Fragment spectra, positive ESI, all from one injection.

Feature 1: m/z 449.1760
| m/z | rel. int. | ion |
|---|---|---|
| 153.0557 | 5 | C8H9O3+ |
| 166.0524 | 13 | C11H6N2+• |
| 181.0371 | 14 | C8H7NO4+• |
| 194.0473 | 9 |  |
| 196.0605 | 66 | C9H10NO4+ |
| 197.0665 | 8 |  |
| 198.0789 | 7 |  |
| 224.0354 | 7 |  |
| 224.0557 | 100 | C10H10NO5+ |
| 225.0593 | 15 |  |
| 242.0655 | 19 | C10H12NO6+ |
| 243.0712 | 6 |  |
| 287.0552 | 15 | C15H11O6+ |
Annotation: Ion C18H29N2O11+, likely [M+NH4]+ of C18H25NO11; structure open. Observed at 2.0 min.

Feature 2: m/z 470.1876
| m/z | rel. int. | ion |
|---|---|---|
| 83.0494 | 6 | C5H7O+ |
| 111.0442 | 14 | C6H7O2+ |
| 153.0549 | 12 | C8H9O3+ |
| 157.0498 | 27 | C7H9O4+ |
| 171.0654 | 100 | C8H11O4+ |
| 172.0688 | 9 |  |
| 220.0618 | 6 | C11H10NO4+ |
| 234.9899 | 4 |  |
| 251.9797 | 6 |  |
| 292.9928 | 4 |  |
| 294.0332 | 4 |  |
Annotation: Ion C18H32NO13+, likely [M+NH4]+ of C18H28O13; structure open. Observed at 2.1 min.

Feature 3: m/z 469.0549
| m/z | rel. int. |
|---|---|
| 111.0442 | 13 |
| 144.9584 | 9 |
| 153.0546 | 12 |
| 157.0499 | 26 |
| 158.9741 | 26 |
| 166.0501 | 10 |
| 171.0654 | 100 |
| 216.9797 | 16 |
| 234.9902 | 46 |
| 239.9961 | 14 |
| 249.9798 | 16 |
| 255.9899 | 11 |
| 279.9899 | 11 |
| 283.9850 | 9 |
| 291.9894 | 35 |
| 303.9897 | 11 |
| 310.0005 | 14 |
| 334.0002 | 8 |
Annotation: Small ions: 111.0442 C6H7O2+. Candidate ion formulas, none certain: C18H17N2O11S+ (100% of fragment height). Observed at 2.1 min.

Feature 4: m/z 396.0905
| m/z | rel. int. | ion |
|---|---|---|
| 185.0423 | 100 | C6H10NaO5+ |
| 186.0458 | 7 |  |
| 203.0528 | 17 | C6H12NaO6+ |
| 231.0477 | 41 | C7H12NaO7+ |
| 232.0514 | 4 |  |
| 379.0875 | 5 |  |
| 396.0906 | 12 | C15H19NNaO10+ precursor |
Annotation: [M+Na]+ of C15H19NO10; probably DIMBOA + O-Hex, COc1ccc2c(c1)OC(OC1OC(CO)C(O)C(O)C1O)C(=O)N2O or a near isomer. Observed at 2.1 min.
Ranked candidates for C15H19NO10 [M+Na]+: DIMBOA + O-Hex, COc1ccc2c(c1)OC(OC1OC(CO)C(O)C(O)C1O)C(=O)N2O, p=0.85; none of these, p=0.15

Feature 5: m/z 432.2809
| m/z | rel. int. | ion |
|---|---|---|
| 87.0442 | 5 | C4H7O2+ |
| 89.0598 | 100 | C4H9O2+ |
| 90.0631 | 4 |  |
| 133.0861 | 76 | C6H13O3+ |
| 134.0894 | 6 |  |
| 177.1123 | 22 | C8H17O4+ |
| 271.1513 | 4 |  |
| 415.2543 | 20 | C18H39O10+ (NH3 lost) |
| 416.2578 | 5 |  |
Annotation: [M+NH4]+ of C18H38O10, probably Nonaethylene glycol, OCCOCCOCCOCCOCCOCCOCCOCCOCCO. Likely class: Organooxygen compounds. Observed at 2.1 min.
Ranked candidates for C18H38O10 [M+NH4]+: Nonaethylene glycol, OCCOCCOCCOCCOCCOCCOCCOCCOCCO, p=0.88; none of these, p=0.12

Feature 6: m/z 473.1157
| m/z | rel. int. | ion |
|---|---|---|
| 166.0519 | 8 |  |
| 193.0474 | 16 | C8H10NaO4+ |
| 225.0773 | 21 | C12H12NNaO2+• |
| 248.0531 | 100 | C10H11NNaO5+ |
| 249.0566 | 18 |  |
| 251.1879 | 5 |  |
| 311.1461 | 19 |  |
| 387.1263 | 16 |  |
Annotation: Ion formula probably C20H22N2NaO10+. This ion alone may not settle the call. Observed at 2.1 min.

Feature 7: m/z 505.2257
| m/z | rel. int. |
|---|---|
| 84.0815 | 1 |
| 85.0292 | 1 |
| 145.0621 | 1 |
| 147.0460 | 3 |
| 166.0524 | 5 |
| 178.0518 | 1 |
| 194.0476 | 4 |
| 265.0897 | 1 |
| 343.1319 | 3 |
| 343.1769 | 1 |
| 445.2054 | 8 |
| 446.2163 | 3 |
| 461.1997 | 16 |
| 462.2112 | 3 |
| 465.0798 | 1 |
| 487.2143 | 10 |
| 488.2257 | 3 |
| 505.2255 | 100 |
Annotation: Mass differences fit H2O to 487.2143, C2H4O2 to 445.2054. Small ions: 85.0292 C4H5O2+, 84.0815 C5H10N+. Candidate ion formulas, none certain: C25H31F2N4O5+ (89% of fragment height). Observed at 2.1 min.

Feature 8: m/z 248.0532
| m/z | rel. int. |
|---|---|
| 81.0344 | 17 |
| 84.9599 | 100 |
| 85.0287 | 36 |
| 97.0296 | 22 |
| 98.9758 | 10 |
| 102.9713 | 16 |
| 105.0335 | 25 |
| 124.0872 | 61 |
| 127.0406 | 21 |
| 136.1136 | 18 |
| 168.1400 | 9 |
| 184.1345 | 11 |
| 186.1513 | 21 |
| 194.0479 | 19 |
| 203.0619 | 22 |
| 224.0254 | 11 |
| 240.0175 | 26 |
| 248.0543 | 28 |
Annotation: Ion formula probably C10H11NNaO5+. This scan alone may not settle the call. Much of the strong signal is not assigned to this ion. Observed at 2.1 min.

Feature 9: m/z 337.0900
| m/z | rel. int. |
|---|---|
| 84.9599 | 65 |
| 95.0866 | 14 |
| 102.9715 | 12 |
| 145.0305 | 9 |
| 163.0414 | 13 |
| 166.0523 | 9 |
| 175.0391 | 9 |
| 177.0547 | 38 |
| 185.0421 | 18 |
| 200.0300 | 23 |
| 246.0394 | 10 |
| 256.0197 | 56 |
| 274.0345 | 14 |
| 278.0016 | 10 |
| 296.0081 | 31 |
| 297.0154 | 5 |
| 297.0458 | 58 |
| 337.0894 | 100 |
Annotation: Ion C14H18NaO8+, likely [M+Na]+ of C14H18O8; structure open. Observed at 2.1 min.

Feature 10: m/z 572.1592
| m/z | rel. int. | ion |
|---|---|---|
| 85.0286 | 39 | C4H5O2+ |
| 97.0293 | 21 | C5H5O2+ |
| 113.0219 | 23 | C3H6NaO3+ |
| 137.0615 | 32 |  |
| 166.0498 | 45 | C8H8NO3+ |
| 169.0496 | 28 | C8H9O4+ |
| 185.0430 | 42 | C6H10NaO5+ |
| 201.0376 | 64 | C6H10NaO6+ |
| 203.0557 | 28 | C8H11O6+ |
| 219.0215 | 31 |  |
| 237.0322 | 36 |  |
| 259.0845 | 28 | C14H13NO4+• |
| 287.0777 | 26 | C12H15O8+ |
| 331.1059 | 29 |  |
| 347.0951 | 100 | C12H20NaO10+ |
| 361.1055 | 57 |  |
| 541.1391 | 95 | C21H28NNaO14+• |
| 542.1541 | 24 |  |
Annotation: Ion C22H31NNaO15+, likely [M+Na]+ of C22H31NO15; structure open. This ion alone may not settle the call. Observed at 2.1 min.

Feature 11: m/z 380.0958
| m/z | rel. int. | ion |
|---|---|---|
| 95.0104 | 32 | C3H4NaO2+ |
| 96.0183 | 40 |  |
| 97.0262 | 38 | C3H6NaO2+ |
| 113.0210 | 49 | C3H6NaO3+ |
| 125.0211 | 34 | C4H6NaO3+ |
| 127.0368 | 41 | C4H8NaO3+ |
| 128.0447 | 24 |  |
| 141.0524 | 42 | C5H10NaO3+ |
| 157.0474 | 49 | C5H10NaO4+ |
| 169.0473 | 66 | C6H10NaO4+ |
| 170.0214 | 23 | C8H5NNaO2+ |
| 185.0423 | 32 | C6H10NaO5+ |
| 186.0500 | 31 |  |
| 201.0369 | 23 | C6H10NaO6+ |
| 218.0410 | 21 |  |
| 349.0773 | 87 | C14H16NNaO8+• |
| 350.0813 | 20 |  |
| 380.0956 | 100 | C15H19NNaO9+ precursor |
Annotation: Ion C15H19NNaO9+, likely [M+Na]+ of C15H19NO9; structure open. Observed at 2.1 min.
Ranked candidates for C15H19NO9 [M+Na]+: CON1C(=O)C(OC2OC(CO)C(O)C(O)C2O)Oc2ccccc21, p=0.45; none of these, p=0.55

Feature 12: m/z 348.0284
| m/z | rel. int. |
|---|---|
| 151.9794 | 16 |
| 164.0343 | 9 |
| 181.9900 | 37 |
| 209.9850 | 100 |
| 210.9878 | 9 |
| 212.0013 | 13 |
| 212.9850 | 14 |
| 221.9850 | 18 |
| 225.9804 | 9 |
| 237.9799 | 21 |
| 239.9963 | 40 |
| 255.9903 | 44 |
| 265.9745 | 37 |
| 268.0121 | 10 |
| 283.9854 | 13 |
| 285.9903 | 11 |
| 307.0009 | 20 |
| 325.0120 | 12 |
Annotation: Candidate ion formulas, none certain: C14H10N3O6S+ (85% of fragment height). Top candidate: [M+H]+ of C14H9N3O6S. If C14H10N3O6S+: peaks explained: 307.0009 C12H7N2O6S+, 255.9903 C9H6NO6S+, 239.9963 C9H6NO5S+, 212.9850 C8H5O5S+, 212.0013 C8H6NO4S+, 181.9900 C7H4NO3S+, 164.0343 C8H6NO3+. Observed at 2.2 min.

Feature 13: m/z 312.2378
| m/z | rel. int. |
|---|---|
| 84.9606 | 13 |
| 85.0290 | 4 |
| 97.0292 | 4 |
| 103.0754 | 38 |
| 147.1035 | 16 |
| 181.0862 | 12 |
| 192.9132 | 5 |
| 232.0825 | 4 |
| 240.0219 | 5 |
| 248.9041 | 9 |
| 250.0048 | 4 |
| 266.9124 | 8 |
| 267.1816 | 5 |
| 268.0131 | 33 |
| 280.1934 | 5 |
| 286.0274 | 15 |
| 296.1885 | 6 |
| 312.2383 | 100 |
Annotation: Ion formula probably C14H34NO6+. The call may need more than this one scan. Observed at 2.2 min.

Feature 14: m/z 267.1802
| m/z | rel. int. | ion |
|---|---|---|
| 84.9599 | 7 |  |
| 89.0599 | 6 | C4H9O2+ |
| 103.0755 | 100 | C5H11O2+ |
| 104.0789 | 7 |  |
| 147.1017 | 12 | C7H15O3+ |
| 164.0706 | 5 |  |
Annotation: [M+H]+ of C12H26O6; best candidate, uncertain: 2,5,8,11,14,17-Hexaoxaoctadecane, COCCOCCOCCOCCOCCOC. Likely class: Organooxygen compounds. Observed at 2.2 min.
Ranked candidates for C12H26O6 [M+H]+: 2,5,8,11,14,17-Hexaoxaoctadecane, COCCOCCOCCOCCOCCOC, p=0.60; none of these, p=0.40

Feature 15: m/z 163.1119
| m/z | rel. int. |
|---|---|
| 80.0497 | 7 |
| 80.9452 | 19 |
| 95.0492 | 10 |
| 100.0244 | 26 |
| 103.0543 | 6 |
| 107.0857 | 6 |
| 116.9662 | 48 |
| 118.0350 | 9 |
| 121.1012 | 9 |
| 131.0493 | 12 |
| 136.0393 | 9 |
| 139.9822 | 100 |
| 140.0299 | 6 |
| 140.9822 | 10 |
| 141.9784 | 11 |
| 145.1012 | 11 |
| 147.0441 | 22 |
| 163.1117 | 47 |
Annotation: Ion formula probably C11H15O+. Much of the strong signal is not assigned to this ion. Observed at 2.2 min.

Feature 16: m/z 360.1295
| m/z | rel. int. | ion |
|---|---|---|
| 81.0337 | 10 | C5H5O+ |
| 85.0285 | 70 | C4H5O2+ |
| 87.0078 | 14 | C3H3O3+ |
| 97.0285 | 45 | C5H5O2+ |
| 99.0441 | 14 | C5H7O2+ |
| 105.0183 | 33 | C3H5O4+ |
| 108.0444 | 9 |  |
| 109.0285 | 26 | C6H5O2+ |
| 117.0698 | 5 | C9H9+ |
| 127.0390 | 83 | C6H7O3+ |
| 128.0424 | 8 |  |
| 145.0496 | 46 | C6H9O4+ |
| 145.1012 | 100 | C11H13+ |
| 146.1046 | 15 |  |
| 159.0289 | 29 | C6H7O5+ |
| 163.1118 | 13 | C11H15O+ |
| 197.1170 | 6 | C11H17O3+ |
| 231.0500 | 16 | C9H11O7+ |
Annotation: [M+NH4]+ of C15H18O9; probably O=C(O)CC(=O)OCC1OC(Oc2ccccc2)C(O)C(O)C1O or a near isomer. Observed at 2.2 min.
Ranked candidates for C15H18O9 [M+NH4]+: O=C(O)CC(=O)OCC1OC(Oc2ccccc2)C(O)C(O)C1O, p=0.71; none of these, p=0.29

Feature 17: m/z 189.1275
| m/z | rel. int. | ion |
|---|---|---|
| 85.0286 | 11 |  |
| 105.0700 | 6 | C8H9+ (C5H8O lost) |
| 105.9629 | 13 |  |
| 116.9662 | 20 |  |
| 119.0857 | 12 | C9H11+ (C4H6O lost) |
| 130.0666 | 6 |  |
| 139.9822 | 36 |  |
| 145.1012 | 24 | C11H13+ (C2H4O lost) |
| 147.1170 | 19 | C11H15+ (C2H2O lost) |
| 156.0935 | 23 | C12H12+• |
| 159.1170 | 12 | C12H15+ (CH2O lost) |
| 165.9840 | 6 |  |
| 166.9838 | 5 |  |
| 167.9771 | 60 |  |
| 171.1169 | 60 | C13H15+ (H2O lost) |
| 172.1201 | 13 |  |
| 174.1040 | 6 | C12H14O+• |
| 189.1275 | 100 | C13H17O+ precursor |
Annotation: Ion formula probably C13H17O+. Observed at 2.2 min.

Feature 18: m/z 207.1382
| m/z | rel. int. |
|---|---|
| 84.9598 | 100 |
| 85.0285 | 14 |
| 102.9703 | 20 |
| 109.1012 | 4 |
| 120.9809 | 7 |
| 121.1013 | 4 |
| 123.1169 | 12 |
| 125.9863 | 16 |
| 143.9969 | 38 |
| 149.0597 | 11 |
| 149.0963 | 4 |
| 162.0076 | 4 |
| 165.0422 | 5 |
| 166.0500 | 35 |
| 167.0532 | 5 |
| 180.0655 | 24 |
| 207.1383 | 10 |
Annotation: The ion is C13H19O2+. This ion alone may not settle the call. Much of the strong signal is not assigned to this ion. Observed at 2.2 min.

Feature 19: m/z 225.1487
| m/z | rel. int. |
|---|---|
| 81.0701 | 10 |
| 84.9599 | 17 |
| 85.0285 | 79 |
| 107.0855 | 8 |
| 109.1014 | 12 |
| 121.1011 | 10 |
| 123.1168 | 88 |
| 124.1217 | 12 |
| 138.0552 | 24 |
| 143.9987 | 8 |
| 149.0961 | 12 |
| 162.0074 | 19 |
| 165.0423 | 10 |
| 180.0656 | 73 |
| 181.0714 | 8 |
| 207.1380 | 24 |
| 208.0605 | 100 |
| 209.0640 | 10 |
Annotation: Ion C13H21O3+, likely [M+H]+ of C13H20O3; structure open. Much of the strong signal is not assigned to this ion. Observed at 2.2 min.

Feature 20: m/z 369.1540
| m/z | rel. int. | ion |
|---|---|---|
| 85.0285 | 20 | C4H5O2+ |
| 91.0543 | 92 | C7H7+ |
| 92.0576 | 9 |  |
| 97.0286 | 10 | C5H5O2+ |
| 113.0233 | 9 | C5H5O3+ |
| 124.0870 | 8 |  |
| 131.0355 | 5 |  |
| 137.0598 | 10 | C8H9O2+ |
| 141.0184 | 12 | C6H5O4+ |
| 177.0570 | 5 |  |
| 185.0421 | 40 | C6H10NaO5+ |
| 193.0862 | 33 | C11H13O3+ |
| 194.0903 | 6 |  |
| 207.0713 | 5 |  |
| 207.0992 | 100 | C10H16NaO3+ |
| 208.1030 | 12 |  |
| 235.1003 | 5 |  |
| 369.1524 | 61 | C16H26NaO8+ precursor |
Annotation: Ion C16H26NaO8+, likely [M+Na]+ of C16H26O8; structure open. Observed at 2.2 min.

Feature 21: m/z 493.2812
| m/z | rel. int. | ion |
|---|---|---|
| 98.0965 | 10 | C6H12N+ |
| 100.0757 | 7 | C5H10NO+ |
| 112.1121 | 6 | C7H14N+ |
| 119.0493 | 11 | C8H7O+ |
| 120.0574 | 7 | C8H8O+• |
| 129.1386 | 4 | C7H17N2+ |
| 155.1179 | 23 | C8H15N2O+ |
| 212.1757 | 4 | C11H22N3O+ |
| 214.1915 | 6 | C11H24N3O+ |
| 229.2024 | 11 | C11H25N4O+ |
| 251.0701 | 14 | C16H11O3+ |
| 265.0858 | 35 | C17H13O3+ |
| 266.0888 | 8 |  |
| 322.1434 | 5 | C20H20NO3+ |
| 450.2392 | 5 | C26H32N3O4+ (C2H5N lost) |
| 464.2543 | 10 | C27H34N3O4+ (CH3N lost) |
| 476.2545 | 5 | C28H34N3O4+ (NH3 lost) |
| 493.2809 | 100 | C28H37N4O4+ precursor |
Annotation: [M+H]+ of C28H36N4O4; a weak lead is O=C1C2c3cc(ccc3OC2c2ccc(O)cc2)C2CC(O)=NCCCN1CCCCNCCCN2 or something close to it. Likely class: 2-arylbenzofuran flavonoids. Observed at 2.2 min.
Ranked candidates for C28H36N4O4 [M+H]+: O=C1C2c3cc(ccc3OC2c2ccc(O)cc2)C2CC(O)=NCCCN1CCCCNCCCN2, p=0.35; O=C1CC2NCCCNCCCCN(CCCN1)C(=O)C=Cc1ccc(O)c(c1)Oc1ccc2cc1, p=0.12; O=C1CC2NCCCNCCCCN(CCCN1)C(=O)C1c3c(cccc32)OC1c1ccc(O)cc1, p=0.11; O=C1CC2NCCCCNCCCN(CCCN1)C(=O)C1c3cc2ccc3OC1c1ccc(O)cc1, p=0.06; none of these, p=0.36

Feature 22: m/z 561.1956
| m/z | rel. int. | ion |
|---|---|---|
| 83.0111 | 1 | C2H4NaO2+ |
| 95.0105 | 3 | C3H4NaO2+ |
| 96.0190 | 1 |  |
| 112.0143 | 1 |  |
| 113.0212 | 4 | C3H6NaO3+ |
| 157.0488 | 1 | C7H9O4+ |
| 167.0333 | 1 | C8H7O4+ |
| 185.0424 | 8 | C6H10NaO5+ |
| 201.0371 | 6 | C6H10NaO6+ |
| 202.0599 | 12 | C10H11NaO3+• |
| 203.0556 | 12 | C8H11O6+ |
| 232.0711 | 3 | C11H13NaO4+• |
| 351.1209 | 3 | C19H20NaO5+ |
| 352.1300 | 1 |  |
| 365.1292 | 1 |  |
| 381.1316 | 2 | C20H22NaO6+ |
| 399.1486 | 2 |  |
| 561.1949 | 100 | C26H34NaO12+ precursor |
Annotation: [M+Na]+ of C26H34O12; a weak lead is COc1cc(C(OC2OC(CO)C(O)C(O)C2O)C(CO)Oc2ccc(C=CCO)cc2OC)ccc1O or something close to it. Likely class: Organooxygen compounds. Observed at 2.2 min.
Ranked candidates for C26H34O12 [M+Na]+: COc1cc(C(OC2OC(CO)C(O)C(O)C2O)C(CO)Oc2ccc(C=CCO)cc2OC)ccc1O, p=0.23; COc1ccc(C(OC2OC(CO)C(O)C(O)C2O)C(CO)Oc2ccc(C=CCO)cc2OC)cc1O, p=0.10; Citrusin A, COc1cc(C=CCO)ccc1OC(CO)C(O)c1ccc(OC2OC(CO)C(O)C(O)C2O)c(OC)c1, p=0.06; COc1cc(C(O)C(COC2OC(CO)C(O)C(O)C2O)Oc2ccc(C=CCO)cc2OC)ccc1O, p=0.05; none of these, p=0.56

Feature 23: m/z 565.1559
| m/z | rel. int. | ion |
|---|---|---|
| 295.0594 | 52 | C17H11O5+ |
| 307.0595 | 36 | C18H11O5+ |
| 325.0703 | 74 | C18H13O6+ |
| 337.0702 | 48 | C19H13O6+ |
| 349.0707 | 60 |  |
| 361.0705 | 24 |  |
| 379.0813 | 100 |  |
| 380.0845 | 27 |  |
| 391.0811 | 66 |  |
| 397.0920 | 33 | C21H17O8+ |
| 409.0917 | 75 |  |
| 410.0952 | 22 |  |
| 427.1028 | 73 | C22H19O9+ |
| 428.1061 | 22 |  |
| 433.0917 | 24 | C24H17O8+ |
| 481.1125 | 30 | C25H21O10+ (CH8O4 lost) |
| 511.1235 | 43 | C26H23O11+ (3 H2O lost) |
| 529.1338 | 25 | C26H25O12+ (2 H2O lost) |
Annotation: The ion is C26H29O14+. Likely class: Flavonoids. Observed at 2.2 min.

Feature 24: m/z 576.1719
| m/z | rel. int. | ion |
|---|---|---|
| 85.0285 | 10 | C4H5O2+ |
| 86.0602 | 17 | C4H8NO+ |
| 299.0543 | 17 | C16H11O6+ |
| 314.0653 | 100 | C16H12NO6+ |
| 315.0699 | 20 |  |
| 327.0493 | 11 | C17H11O7+ |
| 329.0653 | 15 | C17H13O7+ |
| 345.0613 | 4 | C17H13O8+ |
| 368.0768 | 20 | C19H14NO7+ |
| 369.0799 | 5 |  |
| 394.0920 | 4 | C21H16NO7+ |
| 395.0854 | 4 |  |
| 430.1134 | 19 | C21H20NO9+ |
| 431.1171 | 5 |  |
| 460.1243 | 4 | C22H22NO10+ |
Annotation: Ion formula probably C27H30NO13+. This scan alone may not settle the call. Observed at 2.3 min.

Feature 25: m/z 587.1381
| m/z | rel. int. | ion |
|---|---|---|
| 93.0337 | 10 | C6H5O+ |
| 121.0649 | 14 | C8H9O+ |
| 149.0598 | 38 | C9H9O2+ |
| 153.0911 | 13 | C9H13O2+ |
| 163.1121 | 11 | C11H15O+ |
| 177.0546 | 34 | C10H9O3+ |
| 181.0860 | 29 | C10H13O3+ |
| 181.1249 | 18 |  |
| 191.0705 | 17 | C11H11O3+ |
| 191.1068 | 29 | C12H15O2+ |
| 209.0810 | 98 | C11H13O4+ |
| 209.1205 | 13 |  |
| 210.0843 | 20 |  |
| 227.1279 | 100 | C12H19O4+ |
| 228.1311 | 24 |  |
| 569.1262 | 36 | C26H26NaO13+ (H2O lost) |
| 570.1312 | 14 |  |
| 587.1378 | 31 | C26H28NaO14+ precursor |
Annotation: Ion C26H28NaO14+, likely [M+Na]+ of C26H28O14; structure open. Observed at 2.3 min.

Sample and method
Organism or sample type: Zea mays
Acquired on: Q-Exactive
Preparation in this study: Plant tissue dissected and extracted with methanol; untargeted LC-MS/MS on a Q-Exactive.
Sample metadata: extract: methanol; material: corn plant tissue; treatment: untreated control
Data set: Corn-Bacillus Interaction V
